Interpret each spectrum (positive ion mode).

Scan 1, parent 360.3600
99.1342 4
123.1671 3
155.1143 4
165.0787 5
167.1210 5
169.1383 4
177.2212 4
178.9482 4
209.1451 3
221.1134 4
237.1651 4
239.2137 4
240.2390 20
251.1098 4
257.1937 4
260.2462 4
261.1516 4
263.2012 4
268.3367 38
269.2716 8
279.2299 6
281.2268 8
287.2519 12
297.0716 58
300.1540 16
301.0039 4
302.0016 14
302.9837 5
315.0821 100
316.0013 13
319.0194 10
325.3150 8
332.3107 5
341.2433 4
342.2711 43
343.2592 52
Best ion formula, uncertain: C25H46N+. Some main peaks are unassigned, so the spectrum may be mixed. tR 1316 s.

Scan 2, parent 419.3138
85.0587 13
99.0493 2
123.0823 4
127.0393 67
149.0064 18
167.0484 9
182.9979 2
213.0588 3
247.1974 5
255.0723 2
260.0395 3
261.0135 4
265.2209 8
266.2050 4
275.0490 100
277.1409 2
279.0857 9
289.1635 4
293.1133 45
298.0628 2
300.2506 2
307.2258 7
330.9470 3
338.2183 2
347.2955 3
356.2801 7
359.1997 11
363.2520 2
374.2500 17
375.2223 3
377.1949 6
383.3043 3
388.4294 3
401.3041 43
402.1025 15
Best ion formula, uncertain: C26H43O4+. Some main peaks are unassigned, so the spectrum may be mixed. tR 1240 s.

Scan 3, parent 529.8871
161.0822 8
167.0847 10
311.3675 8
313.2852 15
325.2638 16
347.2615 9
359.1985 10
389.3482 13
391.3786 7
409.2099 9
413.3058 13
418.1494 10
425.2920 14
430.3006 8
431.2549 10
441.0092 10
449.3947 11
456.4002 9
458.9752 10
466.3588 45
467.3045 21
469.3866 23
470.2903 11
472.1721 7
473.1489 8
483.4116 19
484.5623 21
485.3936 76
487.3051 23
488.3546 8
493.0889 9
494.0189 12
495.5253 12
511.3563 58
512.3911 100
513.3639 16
Likely inorganic or metal-containing ion. A better scan would help confirm this. tR 1366 s.

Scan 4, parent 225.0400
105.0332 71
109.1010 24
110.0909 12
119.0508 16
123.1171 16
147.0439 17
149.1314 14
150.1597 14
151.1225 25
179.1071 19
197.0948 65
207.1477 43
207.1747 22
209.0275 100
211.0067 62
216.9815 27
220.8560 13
Formula: undetermined. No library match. tR 1343 s.

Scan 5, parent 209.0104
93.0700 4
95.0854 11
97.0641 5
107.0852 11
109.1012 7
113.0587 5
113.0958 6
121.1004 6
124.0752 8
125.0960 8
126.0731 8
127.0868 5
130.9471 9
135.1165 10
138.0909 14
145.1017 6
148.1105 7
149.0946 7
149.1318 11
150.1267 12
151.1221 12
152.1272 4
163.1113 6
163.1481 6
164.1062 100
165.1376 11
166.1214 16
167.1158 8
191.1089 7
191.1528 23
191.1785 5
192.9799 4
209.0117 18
Formula: undetermined. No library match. tR 1360 s.

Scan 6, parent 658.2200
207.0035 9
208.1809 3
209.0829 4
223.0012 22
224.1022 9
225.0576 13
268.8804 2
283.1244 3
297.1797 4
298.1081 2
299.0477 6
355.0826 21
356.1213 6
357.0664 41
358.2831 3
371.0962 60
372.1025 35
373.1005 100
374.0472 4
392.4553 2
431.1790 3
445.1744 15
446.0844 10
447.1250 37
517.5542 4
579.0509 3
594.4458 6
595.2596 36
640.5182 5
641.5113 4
Tentative formulas, best first: C31H36N3O13+ (score 0.13, explains 85%). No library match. tR 1645 s.

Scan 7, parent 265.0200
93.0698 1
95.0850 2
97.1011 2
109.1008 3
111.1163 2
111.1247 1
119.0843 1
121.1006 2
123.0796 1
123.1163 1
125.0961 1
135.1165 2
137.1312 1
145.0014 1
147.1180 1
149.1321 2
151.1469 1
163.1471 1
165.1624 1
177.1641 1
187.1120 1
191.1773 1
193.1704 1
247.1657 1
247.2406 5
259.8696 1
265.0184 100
Formula: undetermined. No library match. tR 1344 s.

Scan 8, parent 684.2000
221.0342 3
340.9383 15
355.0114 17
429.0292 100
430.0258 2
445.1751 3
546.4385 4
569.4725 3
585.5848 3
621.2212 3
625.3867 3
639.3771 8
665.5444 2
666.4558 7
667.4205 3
Likely siloxane background ion. A better scan would help confirm this. tR 1258 s.

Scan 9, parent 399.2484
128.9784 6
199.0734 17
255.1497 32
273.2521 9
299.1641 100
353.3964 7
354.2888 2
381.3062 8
Ion formula C18H40O7P+; adduct and structure open. A better scan would help confirm this. tR 1541 s.

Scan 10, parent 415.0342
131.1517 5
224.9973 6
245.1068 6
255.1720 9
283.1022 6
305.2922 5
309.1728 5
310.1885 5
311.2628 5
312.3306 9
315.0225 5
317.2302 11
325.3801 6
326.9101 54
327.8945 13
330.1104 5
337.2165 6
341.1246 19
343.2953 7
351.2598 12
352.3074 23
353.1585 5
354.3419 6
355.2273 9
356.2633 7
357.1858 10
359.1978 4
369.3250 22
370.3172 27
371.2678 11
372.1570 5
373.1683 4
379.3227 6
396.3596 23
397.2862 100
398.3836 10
Likely inorganic or metal-containing ion. A better scan would help confirm this. tR 1370 s.

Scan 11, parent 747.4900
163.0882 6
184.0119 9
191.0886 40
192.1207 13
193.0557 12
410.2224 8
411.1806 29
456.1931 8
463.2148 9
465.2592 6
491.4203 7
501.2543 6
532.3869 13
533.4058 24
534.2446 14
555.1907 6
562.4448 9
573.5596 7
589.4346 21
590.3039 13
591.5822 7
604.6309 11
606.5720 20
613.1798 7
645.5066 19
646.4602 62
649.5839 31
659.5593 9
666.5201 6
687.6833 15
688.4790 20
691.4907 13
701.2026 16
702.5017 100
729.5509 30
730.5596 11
Best ion formula, uncertain: C41H73NaO8P+. A better scan would help confirm this. tR 1524 s.

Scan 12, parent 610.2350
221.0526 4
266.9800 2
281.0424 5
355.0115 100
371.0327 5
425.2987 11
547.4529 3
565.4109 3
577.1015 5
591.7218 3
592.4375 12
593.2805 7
Likely siloxane background ion. A better scan would help confirm this. tR 1346 s.

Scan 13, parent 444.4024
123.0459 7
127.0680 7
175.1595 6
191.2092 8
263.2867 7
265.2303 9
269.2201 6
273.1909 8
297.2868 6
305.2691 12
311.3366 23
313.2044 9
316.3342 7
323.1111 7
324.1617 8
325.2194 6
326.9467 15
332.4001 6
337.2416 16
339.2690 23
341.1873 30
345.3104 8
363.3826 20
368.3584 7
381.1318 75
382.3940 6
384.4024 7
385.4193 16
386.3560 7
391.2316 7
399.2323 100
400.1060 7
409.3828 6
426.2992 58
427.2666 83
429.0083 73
Best ion formula, uncertain: C26H54NO4+. Some main peaks are unassigned, so the spectrum may be mixed. tR 1715 s.

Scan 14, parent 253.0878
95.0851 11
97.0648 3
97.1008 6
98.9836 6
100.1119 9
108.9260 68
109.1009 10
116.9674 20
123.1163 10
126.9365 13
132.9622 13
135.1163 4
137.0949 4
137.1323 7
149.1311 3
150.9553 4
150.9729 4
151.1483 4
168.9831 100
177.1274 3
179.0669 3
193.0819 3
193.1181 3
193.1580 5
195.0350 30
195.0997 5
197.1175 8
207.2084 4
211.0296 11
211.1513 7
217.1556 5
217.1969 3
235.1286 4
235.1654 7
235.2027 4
Fragments with one fitting formula: 123.1163 C9H15+, 109.1009 C8H13+, 97.1008 C7H13+, 95.0851 C7H11+. Formula: undetermined. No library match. tR 1641 s.

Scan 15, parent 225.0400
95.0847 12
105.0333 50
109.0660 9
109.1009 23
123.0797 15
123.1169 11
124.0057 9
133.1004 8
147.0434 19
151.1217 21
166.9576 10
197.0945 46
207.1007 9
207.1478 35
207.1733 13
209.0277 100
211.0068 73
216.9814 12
Formula: undetermined. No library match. tR 1622 s.

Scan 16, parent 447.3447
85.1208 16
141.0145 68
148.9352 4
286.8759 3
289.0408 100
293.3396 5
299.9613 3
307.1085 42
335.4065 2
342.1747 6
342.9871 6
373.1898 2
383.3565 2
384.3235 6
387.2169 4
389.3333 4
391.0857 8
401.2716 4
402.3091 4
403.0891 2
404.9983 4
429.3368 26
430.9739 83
Best ion formula, uncertain: C28H47O4+. Some main peaks are unassigned, so the spectrum may be mixed. tR 1214 s.

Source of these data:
Organism or sample type: Mus musculus
Instrument: LTQ Orbitrap Velos
Study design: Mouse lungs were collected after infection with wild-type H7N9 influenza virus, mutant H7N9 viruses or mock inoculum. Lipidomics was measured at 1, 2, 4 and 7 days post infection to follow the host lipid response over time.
Material: lung
Method: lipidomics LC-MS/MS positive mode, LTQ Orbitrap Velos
Time: 1 days
Study: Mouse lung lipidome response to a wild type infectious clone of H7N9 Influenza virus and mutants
